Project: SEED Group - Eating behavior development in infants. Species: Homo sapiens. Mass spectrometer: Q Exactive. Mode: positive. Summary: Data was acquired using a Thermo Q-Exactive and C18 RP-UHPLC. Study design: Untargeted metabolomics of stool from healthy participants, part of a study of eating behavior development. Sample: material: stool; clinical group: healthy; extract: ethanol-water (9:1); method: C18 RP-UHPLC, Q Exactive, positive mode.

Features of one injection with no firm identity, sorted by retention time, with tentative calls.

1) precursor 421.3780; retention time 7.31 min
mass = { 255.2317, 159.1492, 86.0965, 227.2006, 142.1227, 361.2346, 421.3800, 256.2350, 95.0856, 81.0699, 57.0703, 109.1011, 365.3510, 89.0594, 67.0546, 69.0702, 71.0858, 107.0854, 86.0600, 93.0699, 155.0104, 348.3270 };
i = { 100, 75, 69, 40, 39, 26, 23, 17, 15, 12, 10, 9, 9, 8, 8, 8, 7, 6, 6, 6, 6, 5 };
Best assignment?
Ion C26H49N2O2+, likely [M+H]+ of C26H48N2O2; structure open. This scan alone may not settle the call.
Annotated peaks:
- m/z 421.3800 C26H49N2O2+ precursor
- m/z 365.3510 C23H45N2O+ (C3H4O lost)
- m/z 348.3270 C23H42NO+ (C3H7NO lost)
- m/z 255.2317 C16H31O2+
- m/z 227.2006 C14H27O2+
- m/z 159.1492 C8H19N2O+
- m/z 142.1227 C8H16NO+
- m/z 109.1011 C8H13+
- m/z 107.0854 C8H11+
- m/z 95.0856 C7H11+
- m/z 93.0699 C7H9+
- m/z 86.0965 C5H12N+
- m/z 86.0600 C4H8NO+
- m/z 81.0699 C6H9+
- m/z 71.0858 C5H11+
- m/z 69.0702 C5H9+
- m/z 67.0546 C5H7+
- m/z 57.0703 C4H9+

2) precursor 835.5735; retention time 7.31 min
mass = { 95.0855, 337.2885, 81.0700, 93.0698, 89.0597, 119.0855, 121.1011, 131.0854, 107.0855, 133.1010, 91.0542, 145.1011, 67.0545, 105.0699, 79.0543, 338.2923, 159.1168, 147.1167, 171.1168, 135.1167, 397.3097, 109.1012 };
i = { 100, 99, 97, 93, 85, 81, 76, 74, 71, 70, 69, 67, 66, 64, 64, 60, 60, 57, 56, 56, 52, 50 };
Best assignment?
Fragments with one fitting formula: 171.1168 C13H15+, 159.1168 C12H15+, 147.1167 C11H15+, 145.1011 C11H13+, 135.1167 C10H15+, 131.0854 C10H11+, 121.1011 C9H13+, 119.0855 C9H11+, 109.1012 C8H13+, 107.0855 C8H11+, 105.0699 C8H9+, 95.0855 C7H11+, 93.0698 C7H9+, 91.0542 C7H7+, 89.0597 C4H9O2+, 81.0700 C6H9+, 79.0543 C6H7+, 67.0545 C5H7+. Possible markers: 91.0542 (benzyl or tropylium), 89.0597 (polyethylene glycol unit).

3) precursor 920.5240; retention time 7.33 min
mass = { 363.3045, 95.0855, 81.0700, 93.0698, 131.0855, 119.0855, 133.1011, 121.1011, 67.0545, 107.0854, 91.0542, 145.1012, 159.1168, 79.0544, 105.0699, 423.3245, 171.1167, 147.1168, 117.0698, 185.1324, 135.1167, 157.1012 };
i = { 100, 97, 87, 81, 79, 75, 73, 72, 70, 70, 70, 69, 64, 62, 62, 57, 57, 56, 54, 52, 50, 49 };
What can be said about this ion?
Tentative composition C45H78NO18+.
Annotated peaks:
- m/z 423.3245 C29H43O2+
- m/z 363.3045 C27H39+
- m/z 185.1324 C14H17+
- m/z 171.1167 C13H15+
- m/z 159.1168 C12H15+
- m/z 157.1012 C12H13+
- m/z 147.1168 C11H15+
- m/z 145.1012 C11H13+
- m/z 135.1167 C10H15+
- m/z 131.0855 C10H11+
- m/z 121.1011 C9H13+
- m/z 119.0855 C9H11+
- m/z 117.0698 C9H9+
- m/z 107.0854 C8H11+
- m/z 105.0699 C8H9+
- m/z 95.0855 C7H11+
- m/z 93.0698 C7H9+
- m/z 91.0542 C7H7+
- m/z 81.0700 C6H9+
- m/z 79.0544 C6H7+
- m/z 67.0545 C5H7+
